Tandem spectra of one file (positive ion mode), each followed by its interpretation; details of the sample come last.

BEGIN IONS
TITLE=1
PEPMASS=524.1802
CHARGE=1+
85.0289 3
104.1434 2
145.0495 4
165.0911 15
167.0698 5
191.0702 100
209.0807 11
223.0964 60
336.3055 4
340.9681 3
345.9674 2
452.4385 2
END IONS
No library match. Tentative formulas, best first: C21H34NO12S+ (83% of fragment height). If C21H34NO12S+: peaks explained: 223.0964 C12H15O4+, 209.0807 C11H13O4+, 191.0702 C11H11O3+, 167.0698 C9H11O3+, 165.0911 C10H13O2+, 145.0495 C6H9O4+. Elutes at 3.5 min.

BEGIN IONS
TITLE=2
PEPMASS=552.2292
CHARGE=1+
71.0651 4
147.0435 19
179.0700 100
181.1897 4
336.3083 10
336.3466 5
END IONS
Best ion formula, uncertain: C23H38NO14+. Estimated probability 0.51. Elutes at 3.4 min.
Peaks:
147.0435 C9H7O2+
179.0700 C10H11O3+
Possible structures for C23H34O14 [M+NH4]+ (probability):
COc1cc(C=CCO)cc(OC)c1OC1OC(C(O)C2OC(CO)C(O)C(O)C2O)C(O)C(O)C1O (0.14)
other (0.86)

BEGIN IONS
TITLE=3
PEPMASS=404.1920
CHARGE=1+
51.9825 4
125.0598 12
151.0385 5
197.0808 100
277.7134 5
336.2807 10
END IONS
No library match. Tentative formulas, best first: C18H30NO9+ (68% of fragment height). Top candidate: [M+NH4]+ of C18H26O9. If C18H30NO9+: peaks explained: 197.0808 C10H13O4+, 151.0385 C8H7O3+, 125.0598 C7H9O2+. Elutes at 3.6 min.

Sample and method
Species: Notocactus
MS platform: Orbitrap Fusion
Sample metadata: setting: botanical garden, adult live plants; material: leaf
Project: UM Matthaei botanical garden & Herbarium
Keywords: Plant peptides
Accession: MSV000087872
